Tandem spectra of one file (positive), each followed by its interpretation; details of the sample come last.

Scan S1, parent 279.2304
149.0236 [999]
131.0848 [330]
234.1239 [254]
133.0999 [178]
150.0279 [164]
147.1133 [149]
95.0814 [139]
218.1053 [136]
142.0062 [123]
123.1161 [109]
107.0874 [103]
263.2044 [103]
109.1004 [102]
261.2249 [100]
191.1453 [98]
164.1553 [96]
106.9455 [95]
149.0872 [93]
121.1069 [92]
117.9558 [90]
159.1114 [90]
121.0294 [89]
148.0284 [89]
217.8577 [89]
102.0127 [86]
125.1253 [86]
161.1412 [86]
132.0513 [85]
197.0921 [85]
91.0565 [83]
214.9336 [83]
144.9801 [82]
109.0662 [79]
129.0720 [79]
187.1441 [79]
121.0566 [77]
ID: Ion formula C18H31O2+; adduct and structure open. A better scan would help confirm this. Some main peaks are unassigned, so the spectrum may be mixed. RT = 666 s

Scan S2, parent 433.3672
151.0746 [999] C9H11O2+
177.0918 [363] C11H13O2+
295.2978 [186] C20H39O+
191.1043 [164] C12H15O2+
165.0881 [160]
201.1302 [114]
189.1273 [110] C13H17O+
205.1220 [101] C13H17O2+
327.2265 [94]
136.0882 [79]
109.0991 [76] C8H13+
175.1102 [76] C12H15O+
95.0837 [75] C7H11+
415.3558 [74] C28H47O2+
178.0933 [71]
192.1132 [70]
206.1260 [68]
137.0941 [64] C9H13O+
138.9881 [64]
219.1369 [64] C14H19O2+
136.9335 [64]
351.2420 [64]
149.0945 [60] C10H13O+
152.0766 [60]
117.9839 [58]
163.0900 [58]
123.1146 [54] C9H15+
151.0266 [54]
138.0687 [52]
319.1260 [52]
174.0491 [51]
231.0941 [51]
305.1207 [51]
96.0923 [50]
119.0854 [50] C9H11+
174.1042 [49]
ID: Tentative composition C28H49O3+. RT = 690 s

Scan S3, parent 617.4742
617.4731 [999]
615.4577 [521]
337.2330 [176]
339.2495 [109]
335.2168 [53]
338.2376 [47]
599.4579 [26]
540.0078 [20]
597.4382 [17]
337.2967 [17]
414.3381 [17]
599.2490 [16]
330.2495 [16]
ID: C36H66NaO6+; most likely C36H66O6 as [M+Na]+. No structure assigned. RT = 790 s

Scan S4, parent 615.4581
615.4577 [999] C36H64NaO6+ (precursor)
613.4425 [324]
319.2216 [97] C18H32NaO3+
336.2259 [87]
597.4454 [82] C36H62NaO5+
235.1283 [68] C12H20NaO3+
595.4316 [62]
598.4562 [60]
266.1552 [43]
317.2109 [42]
207.1383 [39] C13H19O2+
206.1207 [37]
320.2303 [36]
193.1196 [31]
599.4562 [30]
265.1391 [30] C13H22NaO4+
335.2179 [30]
334.2074 [30]
137.0915 [29] C7H14NaO+
596.4431 [28]
613.5396 [28]
195.0944 [27]
203.1883 [26]
205.1139 [26]
612.5519 [25]
301.2162 [24] C20H29O2+
332.2620 [23]
279.1899 [23] C15H28NaO3+
318.2138 [23]
136.1298 [22]
390.7506 [22]
612.4291 [22]
204.0818 [22]
132.9940 [21]
310.1793 [21]
123.0438 [20] C7H7O2+
ID: Tentative composition C36H64NaO6+. RT = 741 s

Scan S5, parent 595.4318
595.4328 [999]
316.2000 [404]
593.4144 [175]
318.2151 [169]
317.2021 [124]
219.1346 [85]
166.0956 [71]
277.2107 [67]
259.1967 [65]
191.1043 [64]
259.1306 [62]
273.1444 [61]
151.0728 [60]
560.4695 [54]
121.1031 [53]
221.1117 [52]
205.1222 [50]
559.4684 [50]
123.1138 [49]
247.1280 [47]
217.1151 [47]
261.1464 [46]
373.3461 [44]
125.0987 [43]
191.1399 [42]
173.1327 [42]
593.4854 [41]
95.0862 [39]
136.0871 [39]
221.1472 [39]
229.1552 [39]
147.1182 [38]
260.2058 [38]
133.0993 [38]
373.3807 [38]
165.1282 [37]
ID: By mass alone: 95.0862 C7H11+. RT = 791 s

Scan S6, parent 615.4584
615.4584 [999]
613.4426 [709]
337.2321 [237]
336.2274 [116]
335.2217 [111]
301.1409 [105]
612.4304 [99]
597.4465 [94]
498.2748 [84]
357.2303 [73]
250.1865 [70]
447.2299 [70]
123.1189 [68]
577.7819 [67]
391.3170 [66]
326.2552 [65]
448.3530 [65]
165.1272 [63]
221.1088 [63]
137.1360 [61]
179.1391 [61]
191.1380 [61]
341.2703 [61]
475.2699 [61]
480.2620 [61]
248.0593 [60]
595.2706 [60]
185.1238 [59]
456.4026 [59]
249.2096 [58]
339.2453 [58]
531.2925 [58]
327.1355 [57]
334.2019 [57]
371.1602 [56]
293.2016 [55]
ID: Tentative composition C36H64NaO6+. The call may need more than this one scan. RT = 766 s

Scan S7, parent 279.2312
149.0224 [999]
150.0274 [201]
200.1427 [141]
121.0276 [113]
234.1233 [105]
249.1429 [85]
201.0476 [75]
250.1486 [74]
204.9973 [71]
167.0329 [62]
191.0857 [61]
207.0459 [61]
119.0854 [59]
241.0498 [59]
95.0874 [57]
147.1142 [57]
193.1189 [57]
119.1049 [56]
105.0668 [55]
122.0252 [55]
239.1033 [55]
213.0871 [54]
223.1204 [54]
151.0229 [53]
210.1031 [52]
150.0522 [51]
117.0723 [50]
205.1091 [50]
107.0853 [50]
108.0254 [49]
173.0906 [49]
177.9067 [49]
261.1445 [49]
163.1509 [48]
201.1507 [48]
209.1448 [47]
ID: Ion formula C18H31O2+; adduct and structure open. A better scan would help confirm this. Some main peaks are unassigned, so the spectrum may be mixed. RT = 664 s

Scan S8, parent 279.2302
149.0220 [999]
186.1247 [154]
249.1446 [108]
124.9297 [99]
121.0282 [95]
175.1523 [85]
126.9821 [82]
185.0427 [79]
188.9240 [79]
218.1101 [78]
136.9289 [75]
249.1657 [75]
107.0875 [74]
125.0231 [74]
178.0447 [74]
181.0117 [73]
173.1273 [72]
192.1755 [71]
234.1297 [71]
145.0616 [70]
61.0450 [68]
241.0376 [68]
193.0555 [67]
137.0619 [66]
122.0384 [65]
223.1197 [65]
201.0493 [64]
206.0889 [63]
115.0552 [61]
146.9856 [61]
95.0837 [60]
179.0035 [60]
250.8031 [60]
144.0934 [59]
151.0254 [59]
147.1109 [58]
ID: Tentative composition C18H31O2+. A better scan would help confirm this. Some main peaks are unassigned, so the spectrum may be mixed. RT = 658 s

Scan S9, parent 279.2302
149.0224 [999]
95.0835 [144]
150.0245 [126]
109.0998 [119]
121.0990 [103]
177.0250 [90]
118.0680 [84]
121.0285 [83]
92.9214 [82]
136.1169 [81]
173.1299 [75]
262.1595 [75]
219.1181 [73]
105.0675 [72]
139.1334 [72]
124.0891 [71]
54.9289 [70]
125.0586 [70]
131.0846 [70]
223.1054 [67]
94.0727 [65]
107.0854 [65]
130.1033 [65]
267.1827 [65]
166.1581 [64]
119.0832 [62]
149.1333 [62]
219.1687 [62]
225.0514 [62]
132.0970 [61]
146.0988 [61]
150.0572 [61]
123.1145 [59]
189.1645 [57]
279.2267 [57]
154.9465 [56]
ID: Ion formula C18H31O2+; adduct and structure open. A better scan would help confirm this. Some main peaks are unassigned, so the spectrum may be mixed. RT = 668 s

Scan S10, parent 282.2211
282.2198 [999] C20H28N+ (precursor)
134.0958 [685] C9H12N+
210.1260 [186] C15H16N+
211.1316 [181]
135.0989 [152]
149.0211 [58]
150.0220 [57]
129.0666 [50]
143.0853 [47] C11H11+
149.1334 [47] C11H17+
274.9650 [41]
112.9688 [39]
212.1362 [38]
106.0650 [36] C7H8N+
94.0650 [35] C6H8N+
95.0857 [35] C7H11+
152.9934 [35]
185.8737 [35]
91.0550 [34] C7H7+
129.0038 [33]
175.9819 [33]
203.1036 [33]
93.0573 [32]
146.9880 [32]
145.0999 [32] C11H13+
147.1206 [32]
168.0674 [32]
156.8927 [30]
203.1489 [30]
190.1582 [29] C13H20N+
123.9541 [29]
219.8692 [29]
109.1003 [28] C8H13+
128.0618 [27]
180.1062 [27]
250.8346 [27]
ID: C20H28N+; most likely C20H27N as [M+H]+. No structure assigned. RT = 733 s.
Chance of each structure for C20H27N [M+H]+: DBDPA, CC(C)(C)c1ccc(Nc2ccc(C(C)(C)C)cc2)cc1 (0.47); N-phenyl-4-(2,4,4-trimethylpentan-2-yl)aniline, CC(C)(C)CC(C)(C)c1ccc(Nc2ccccc2)cc1 (0.18); something else (0.35)

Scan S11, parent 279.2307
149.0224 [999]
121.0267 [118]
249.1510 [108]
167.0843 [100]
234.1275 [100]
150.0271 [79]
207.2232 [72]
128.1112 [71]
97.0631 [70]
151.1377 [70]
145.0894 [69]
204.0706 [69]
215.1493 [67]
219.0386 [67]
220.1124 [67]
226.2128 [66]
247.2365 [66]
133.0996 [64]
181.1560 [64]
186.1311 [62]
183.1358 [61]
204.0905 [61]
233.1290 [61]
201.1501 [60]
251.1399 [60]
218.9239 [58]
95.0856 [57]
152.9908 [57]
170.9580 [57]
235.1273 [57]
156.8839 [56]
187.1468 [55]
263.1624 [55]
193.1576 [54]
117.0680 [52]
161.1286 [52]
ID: Tentative composition C18H31O2+. A better scan would help confirm this. Some main peaks are unassigned, so the spectrum may be mixed. RT = 701 s

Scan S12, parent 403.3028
171.1365 [999] C10H19O2+
273.1447 [240]
205.0373 [128]
124.1068 [112]
384.2900 [104]
155.0087 [103]
189.1268 [98] C13H17O+
150.0718 [95]
333.2143 [95]
115.9643 [94]
341.2299 [94] C19H33O5+
158.9961 [92]
370.9420 [89]
297.9690 [88]
301.1306 [86]
369.2098 [86]
189.1810 [85]
348.9770 [85]
107.8437 [83]
133.0628 [83] C9H9O+
245.9382 [83]
309.0954 [83]
172.1401 [82]
140.0635 [80]
240.9944 [77]
366.4231 [77]
135.0675 [76]
149.9866 [76]
245.2218 [76]
306.2886 [74]
271.1452 [73]
324.1440 [73]
363.1619 [73]
201.1565 [71]
361.2137 [71]
283.9633 [70]
ID: Tentative composition C22H43O6+. A better scan would help confirm this. RT = 718 s.
Chance of each structure for C22H42O6 [M+H]+: Triethylene glycol bis(2-ethylhexanoate), CCCCC(CC)C(=O)OCCOCCOCCOC(=O)C(CC)CCCC (0.14); something else (0.86)

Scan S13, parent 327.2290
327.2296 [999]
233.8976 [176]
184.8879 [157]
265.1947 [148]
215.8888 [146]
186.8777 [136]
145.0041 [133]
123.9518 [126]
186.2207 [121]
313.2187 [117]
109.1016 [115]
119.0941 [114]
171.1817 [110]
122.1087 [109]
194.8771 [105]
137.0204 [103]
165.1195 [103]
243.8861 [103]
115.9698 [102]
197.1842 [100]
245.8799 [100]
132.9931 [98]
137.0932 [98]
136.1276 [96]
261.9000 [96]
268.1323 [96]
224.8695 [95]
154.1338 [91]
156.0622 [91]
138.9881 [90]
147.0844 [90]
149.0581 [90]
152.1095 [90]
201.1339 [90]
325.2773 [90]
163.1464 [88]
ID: Tentative composition C20H32NaO2+. A better scan would help confirm this. Some main peaks are unassigned, so the spectrum may be mixed. RT = 767 s

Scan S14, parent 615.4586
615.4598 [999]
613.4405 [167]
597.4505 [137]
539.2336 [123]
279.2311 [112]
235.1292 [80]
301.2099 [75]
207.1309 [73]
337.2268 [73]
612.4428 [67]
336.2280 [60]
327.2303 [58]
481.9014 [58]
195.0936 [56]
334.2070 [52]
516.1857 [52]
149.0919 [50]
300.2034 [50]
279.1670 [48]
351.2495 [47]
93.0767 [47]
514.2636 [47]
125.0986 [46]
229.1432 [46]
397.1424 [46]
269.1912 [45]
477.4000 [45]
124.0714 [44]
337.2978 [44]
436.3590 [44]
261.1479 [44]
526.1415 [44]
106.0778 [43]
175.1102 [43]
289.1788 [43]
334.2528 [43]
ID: Tentative composition C36H64NaO6+. A better scan would help confirm this. RT = 734 s

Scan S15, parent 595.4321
595.4330 [999] C36H60NaO5+ (precursor)
316.2004 [577]
233.2257 [266]
557.4492 [209]
131.0853 [204] C10H11+
187.1503 [201]
237.1799 [183] C13H26NaO2+
291.2318 [178] C19H31O2+
293.2405 [174]
209.1505 [172]
305.2477 [169] C20H33O2+
109.1013 [166] C8H13+
303.2312 [164]
445.3526 [161]
243.2107 [158] C18H27+
265.2096 [158]
593.4065 [158]
318.2157 [156]
147.1171 [153] C11H15+
149.1311 [153]
195.1343 [150] C10H20NaO2+
259.2385 [147]
137.1305 [142]
317.2031 [142]
277.2136 [140]
401.1889 [137]
161.1348 [135]
319.2255 [135]
173.1324 [129] C13H17+
592.6658 [129]
413.3297 [126]
344.1772 [124]
123.1143 [120]
165.1250 [118]
209.1102 [118]
280.2272 [118]
ID: Tentative composition C36H60NaO5+. Another ion of the same compound would help confirm this. RT = 779 s

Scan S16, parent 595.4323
595.4321 [999] C36H60NaO5+ (precursor)
316.1998 [359]
187.1467 [316]
163.1462 [313]
279.2312 [257]
593.4036 [220]
575.4648 [217]
135.1151 [205]
557.4525 [181]
277.2161 [177] C18H29O2+
317.2007 [175]
319.2632 [174]
123.1138 [171]
345.1885 [161]
195.1389 [157] C12H19O2+
247.1260 [155]
317.2507 [145]
173.1293 [141]
121.0978 [139]
137.1312 [138]
229.1672 [133]
177.1626 [130]
404.3605 [127]
217.1251 [126]
356.3341 [126]
245.2234 [121]
461.3661 [119]
119.0880 [117]
389.3389 [111]
147.1149 [106]
157.1010 [106] C12H13+
559.4661 [106]
224.1725 [104]
293.2413 [104] C17H34NaO2+
259.2094 [103]
305.2411 [103] C18H34NaO2+
ID: Tentative composition C36H60NaO5+. Another ion of the same compound would help confirm this. RT = 780 s

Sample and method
The study covers: Homo sapiens, Rattus norvegicus
Acquired on: maXis
Preparation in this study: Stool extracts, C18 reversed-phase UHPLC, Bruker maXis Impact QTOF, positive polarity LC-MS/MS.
Method: C18 RP-UHPLC, positive mode, Bruker maXis Impact
Material: stool
Study: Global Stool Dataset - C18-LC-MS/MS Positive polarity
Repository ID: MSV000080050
